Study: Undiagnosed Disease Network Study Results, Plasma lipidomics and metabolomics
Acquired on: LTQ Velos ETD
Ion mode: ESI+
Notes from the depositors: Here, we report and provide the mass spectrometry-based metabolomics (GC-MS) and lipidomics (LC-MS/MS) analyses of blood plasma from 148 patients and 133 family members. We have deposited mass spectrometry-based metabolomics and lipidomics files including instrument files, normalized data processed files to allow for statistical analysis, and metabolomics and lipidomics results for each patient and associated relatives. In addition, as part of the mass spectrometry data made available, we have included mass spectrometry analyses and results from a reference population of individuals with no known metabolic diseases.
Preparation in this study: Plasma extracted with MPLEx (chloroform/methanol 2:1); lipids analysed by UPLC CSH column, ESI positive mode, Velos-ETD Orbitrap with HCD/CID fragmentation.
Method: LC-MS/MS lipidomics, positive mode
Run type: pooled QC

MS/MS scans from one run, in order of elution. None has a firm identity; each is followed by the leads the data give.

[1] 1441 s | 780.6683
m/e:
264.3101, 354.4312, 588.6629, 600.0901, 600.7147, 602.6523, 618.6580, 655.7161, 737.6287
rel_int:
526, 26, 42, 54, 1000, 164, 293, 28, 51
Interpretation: Best ion formula, uncertain: C47H90NO7+. A better scan would help confirm this. Much of the strong signal is not assigned to this ion.

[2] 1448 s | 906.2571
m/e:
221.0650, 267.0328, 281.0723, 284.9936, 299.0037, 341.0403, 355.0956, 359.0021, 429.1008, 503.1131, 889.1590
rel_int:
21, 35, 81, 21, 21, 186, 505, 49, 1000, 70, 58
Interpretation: Reads as siloxane background ion. A better scan would help confirm this.

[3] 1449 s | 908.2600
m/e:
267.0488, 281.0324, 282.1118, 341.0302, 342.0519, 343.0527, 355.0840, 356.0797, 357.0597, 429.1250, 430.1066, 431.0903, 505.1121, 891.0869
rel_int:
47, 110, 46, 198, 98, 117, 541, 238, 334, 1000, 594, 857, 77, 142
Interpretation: Reads as siloxane background ion. A better scan would help confirm this.

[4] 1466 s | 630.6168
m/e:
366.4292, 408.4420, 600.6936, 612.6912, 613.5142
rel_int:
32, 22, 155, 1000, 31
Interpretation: Reads as inorganic or metal-containing ion.

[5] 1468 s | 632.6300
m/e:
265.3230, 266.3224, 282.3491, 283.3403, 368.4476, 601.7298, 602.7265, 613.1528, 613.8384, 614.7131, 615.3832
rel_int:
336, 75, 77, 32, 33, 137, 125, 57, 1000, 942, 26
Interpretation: The ion is C42H82NO2+. A better scan would help confirm this. Much of the strong signal is not assigned to this ion.

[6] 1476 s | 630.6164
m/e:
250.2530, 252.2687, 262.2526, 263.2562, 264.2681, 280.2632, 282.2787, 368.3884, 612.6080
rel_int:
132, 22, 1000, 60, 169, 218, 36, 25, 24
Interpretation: Tentatively the lipid Cer 42:2;O2 (C42H81NO3, [M+H-H2O]+).
Peak assignments: 250.2530 C17H32N+; 262.2526 C18H32N+; 264.2681 C18H34N+; 280.2632 C18H34NO+

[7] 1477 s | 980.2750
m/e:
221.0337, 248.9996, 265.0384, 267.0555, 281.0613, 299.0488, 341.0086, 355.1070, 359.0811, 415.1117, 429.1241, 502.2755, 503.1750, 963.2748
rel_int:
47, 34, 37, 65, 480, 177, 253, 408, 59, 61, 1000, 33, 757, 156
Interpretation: Reads as siloxane background ion. A better scan would help confirm this.

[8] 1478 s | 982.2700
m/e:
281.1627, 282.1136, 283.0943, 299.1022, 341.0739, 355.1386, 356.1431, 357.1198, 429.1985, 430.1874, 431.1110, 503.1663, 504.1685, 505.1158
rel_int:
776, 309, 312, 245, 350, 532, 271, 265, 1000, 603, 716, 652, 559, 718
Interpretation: Reads as siloxane background ion. A better scan would help confirm this.

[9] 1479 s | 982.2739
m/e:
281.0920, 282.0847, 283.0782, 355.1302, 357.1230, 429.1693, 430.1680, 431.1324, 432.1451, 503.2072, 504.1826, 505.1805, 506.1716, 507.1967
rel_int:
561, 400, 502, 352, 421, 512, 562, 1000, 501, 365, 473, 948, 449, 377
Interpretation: Best ion formula, uncertain: C43H52NO25+. A better scan would help confirm this.
Peak assignments: 429.1693 C27H25O5+; 430.1680 C19H28NO10+; 431.1324 C22H23O9+; 432.1451 C25H22NO6+; 503.2072 C30H31O7+; 504.1826 C22H32O13+•; 505.1805 C36H25O3+

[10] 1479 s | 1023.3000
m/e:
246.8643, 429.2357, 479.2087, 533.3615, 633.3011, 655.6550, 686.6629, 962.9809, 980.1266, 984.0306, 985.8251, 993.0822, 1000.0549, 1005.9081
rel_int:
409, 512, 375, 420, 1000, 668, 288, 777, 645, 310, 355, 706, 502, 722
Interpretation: Best ion formula, uncertain: C45H55N2O25+. This ion alone may not settle the call. Much of the strong signal is not assigned to this ion.

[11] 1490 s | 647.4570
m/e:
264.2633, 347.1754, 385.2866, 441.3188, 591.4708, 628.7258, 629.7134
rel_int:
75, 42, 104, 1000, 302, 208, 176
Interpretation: The ion is C42H64O3P+. A better scan would help confirm this.

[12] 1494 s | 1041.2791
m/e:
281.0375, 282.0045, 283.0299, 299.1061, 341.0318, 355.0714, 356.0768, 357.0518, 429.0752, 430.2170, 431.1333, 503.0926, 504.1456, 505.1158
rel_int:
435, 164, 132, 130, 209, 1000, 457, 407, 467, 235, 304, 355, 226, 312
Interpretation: Reads as siloxane background ion. A better scan would help confirm this.

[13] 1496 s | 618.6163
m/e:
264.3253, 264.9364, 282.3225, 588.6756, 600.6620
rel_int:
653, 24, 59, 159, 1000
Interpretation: The ion is C41H80NO2+. A better scan would help confirm this. Much of the strong signal is not assigned to this ion.

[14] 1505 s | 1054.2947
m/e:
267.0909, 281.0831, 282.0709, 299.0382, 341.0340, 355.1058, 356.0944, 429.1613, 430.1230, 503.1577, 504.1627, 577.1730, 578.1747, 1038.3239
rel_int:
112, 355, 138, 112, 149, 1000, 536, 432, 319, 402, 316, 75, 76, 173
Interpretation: Reads as siloxane background ion. A better scan would help confirm this.

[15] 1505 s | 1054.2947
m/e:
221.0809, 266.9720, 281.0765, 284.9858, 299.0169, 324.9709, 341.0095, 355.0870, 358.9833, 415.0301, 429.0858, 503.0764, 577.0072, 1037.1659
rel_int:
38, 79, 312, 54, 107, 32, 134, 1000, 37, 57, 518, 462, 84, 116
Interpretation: Reads as siloxane background ion. A better scan would help confirm this.

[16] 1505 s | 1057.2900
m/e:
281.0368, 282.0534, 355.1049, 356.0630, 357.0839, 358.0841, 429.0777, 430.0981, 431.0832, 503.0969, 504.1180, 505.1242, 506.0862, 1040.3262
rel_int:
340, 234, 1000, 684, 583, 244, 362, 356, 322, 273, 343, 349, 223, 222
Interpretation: Reads as siloxane background ion. A better scan would help confirm this.

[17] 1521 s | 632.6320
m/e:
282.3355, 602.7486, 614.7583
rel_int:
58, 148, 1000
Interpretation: The ion is C42H82NO2+. A better scan would help confirm this. Much of the strong signal is not assigned to this ion.

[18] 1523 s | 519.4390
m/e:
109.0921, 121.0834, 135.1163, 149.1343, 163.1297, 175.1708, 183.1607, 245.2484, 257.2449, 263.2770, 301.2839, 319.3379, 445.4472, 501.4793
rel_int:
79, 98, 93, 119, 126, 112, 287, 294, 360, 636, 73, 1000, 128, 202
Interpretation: The ion is C33H59O4+. A better scan would help confirm this.

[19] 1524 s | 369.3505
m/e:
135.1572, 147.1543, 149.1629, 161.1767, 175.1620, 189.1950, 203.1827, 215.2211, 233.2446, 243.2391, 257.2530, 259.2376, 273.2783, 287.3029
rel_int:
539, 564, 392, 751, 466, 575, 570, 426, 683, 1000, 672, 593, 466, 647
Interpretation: The ion is C27H45+. A better scan would help confirm this. Much of the strong signal is not assigned to this ion.

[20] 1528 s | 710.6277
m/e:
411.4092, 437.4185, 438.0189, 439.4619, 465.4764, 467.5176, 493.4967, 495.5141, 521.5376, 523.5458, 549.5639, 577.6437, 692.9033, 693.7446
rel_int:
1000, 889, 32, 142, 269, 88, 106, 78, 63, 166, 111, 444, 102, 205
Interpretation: The ion is C43H84NO6+. A better scan would help confirm this.

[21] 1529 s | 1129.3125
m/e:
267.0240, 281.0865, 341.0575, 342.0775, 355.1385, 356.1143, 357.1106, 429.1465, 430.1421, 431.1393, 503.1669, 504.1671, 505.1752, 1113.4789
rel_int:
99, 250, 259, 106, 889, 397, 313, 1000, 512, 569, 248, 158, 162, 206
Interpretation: Reads as siloxane background ion. A better scan would help confirm this.

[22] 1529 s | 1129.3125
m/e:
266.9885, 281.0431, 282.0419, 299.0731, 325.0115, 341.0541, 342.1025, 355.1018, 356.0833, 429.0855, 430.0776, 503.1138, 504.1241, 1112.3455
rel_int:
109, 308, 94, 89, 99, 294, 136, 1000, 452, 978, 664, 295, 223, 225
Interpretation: Reads as siloxane background ion. A better scan would help confirm this.

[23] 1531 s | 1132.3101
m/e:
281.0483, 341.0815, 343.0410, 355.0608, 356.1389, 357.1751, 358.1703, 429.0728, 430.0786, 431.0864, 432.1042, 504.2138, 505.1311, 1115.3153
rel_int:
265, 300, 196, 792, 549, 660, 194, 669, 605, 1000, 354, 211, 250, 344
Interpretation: Reads as siloxane background ion. A better scan would help confirm this.

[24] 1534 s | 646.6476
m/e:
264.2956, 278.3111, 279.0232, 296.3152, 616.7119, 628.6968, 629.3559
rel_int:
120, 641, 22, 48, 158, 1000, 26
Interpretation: Reads as inorganic or metal-containing ion.

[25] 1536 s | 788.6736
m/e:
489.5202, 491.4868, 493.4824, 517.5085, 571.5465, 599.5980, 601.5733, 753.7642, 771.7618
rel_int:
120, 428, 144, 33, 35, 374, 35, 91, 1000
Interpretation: The ion is C49H90NO6+. A better scan would help confirm this.

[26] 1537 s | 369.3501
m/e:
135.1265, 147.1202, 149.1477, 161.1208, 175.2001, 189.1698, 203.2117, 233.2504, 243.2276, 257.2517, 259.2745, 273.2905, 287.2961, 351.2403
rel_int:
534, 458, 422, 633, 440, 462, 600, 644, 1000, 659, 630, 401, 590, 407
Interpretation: The ion is C27H45+. A better scan would help confirm this. Much of the strong signal is not assigned to this ion.

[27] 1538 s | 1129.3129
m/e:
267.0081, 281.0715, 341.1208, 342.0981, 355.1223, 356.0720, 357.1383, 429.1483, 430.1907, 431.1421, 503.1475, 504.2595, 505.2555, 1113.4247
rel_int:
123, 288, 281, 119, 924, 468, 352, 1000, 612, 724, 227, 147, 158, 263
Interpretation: Reads as siloxane background ion. A better scan would help confirm this.

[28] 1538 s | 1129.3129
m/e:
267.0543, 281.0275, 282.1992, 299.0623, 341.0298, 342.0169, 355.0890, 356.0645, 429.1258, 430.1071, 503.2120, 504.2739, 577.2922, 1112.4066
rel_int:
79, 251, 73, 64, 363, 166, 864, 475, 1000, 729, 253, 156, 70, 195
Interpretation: Reads as siloxane background ion. A better scan would help confirm this.

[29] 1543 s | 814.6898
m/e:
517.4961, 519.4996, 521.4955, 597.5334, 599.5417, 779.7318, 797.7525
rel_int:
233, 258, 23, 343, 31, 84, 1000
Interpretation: Best ion formula, uncertain: C51H92NO6+. Much of the strong signal is not assigned to this ion.
